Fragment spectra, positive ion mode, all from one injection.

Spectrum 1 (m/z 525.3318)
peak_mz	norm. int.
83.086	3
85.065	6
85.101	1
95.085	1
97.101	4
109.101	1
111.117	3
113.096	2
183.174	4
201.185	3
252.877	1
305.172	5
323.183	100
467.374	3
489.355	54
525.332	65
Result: Ion formula probably C31H50KO4+. This ion alone may not settle the call. Some main peaks are unassigned, so the spectrum may be mixed. RT = 9.9 min

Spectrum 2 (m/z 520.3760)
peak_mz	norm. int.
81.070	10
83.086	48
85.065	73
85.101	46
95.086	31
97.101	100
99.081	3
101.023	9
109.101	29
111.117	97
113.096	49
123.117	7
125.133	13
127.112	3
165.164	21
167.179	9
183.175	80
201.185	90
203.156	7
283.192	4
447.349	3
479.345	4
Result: Tentative formulas, best first: C27H55NO6P+ (98% of fragment height). If right, neutral C27H54NO6P, [M+H]+. If C27H55NO6P+: fragment formulas: 201.185 C12H25O2+, 183.175 C12H23O+, 167.179 C12H23+, 165.164 C12H21+, 125.133 C9H17+, 123.117 C9H15+, 113.096 C7H13O+, 111.117 C8H15+, 109.101 C8H13+, 101.023 C4H5O3+, 97.101 C7H13+, 95.086 C7H11+, 85.101 C6H13+, 85.065 C5H9O+, 83.086 C6H11+, 81.070 C6H9+. RT = 9.9 min

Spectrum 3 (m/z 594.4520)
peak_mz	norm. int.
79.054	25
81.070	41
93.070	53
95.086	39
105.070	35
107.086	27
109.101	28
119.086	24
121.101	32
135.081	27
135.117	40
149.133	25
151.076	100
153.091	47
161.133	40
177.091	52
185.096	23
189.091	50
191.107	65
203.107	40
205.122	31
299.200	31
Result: Ion formula probably C38H60NO4+. (p = 0.82). RT = 9.8 min.
Peaks:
299.200 C20H27O2+
205.122 C13H17O2+
203.107 C13H15O2+
191.107 C12H15O2+
189.091 C12H13O2+
185.096 C13H13O+
177.091 C11H13O2+
161.133 C12H17+
153.091 C9H13O2+
151.076 C9H11O2+
149.133 C11H17+
135.117 C10H15+
135.081 C9H11O+
121.101 C9H13+
119.086 C9H11+
109.101 C8H13+
107.086 C8H11+
105.070 C8H9+
95.086 C7H11+
93.070 C7H9+
81.070 C6H9+
79.054 C6H7+

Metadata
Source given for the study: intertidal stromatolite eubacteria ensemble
Acquired on: Q Exactive
Preparation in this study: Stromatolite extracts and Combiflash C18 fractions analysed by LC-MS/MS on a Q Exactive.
Sample: setting: intertidal pool
Data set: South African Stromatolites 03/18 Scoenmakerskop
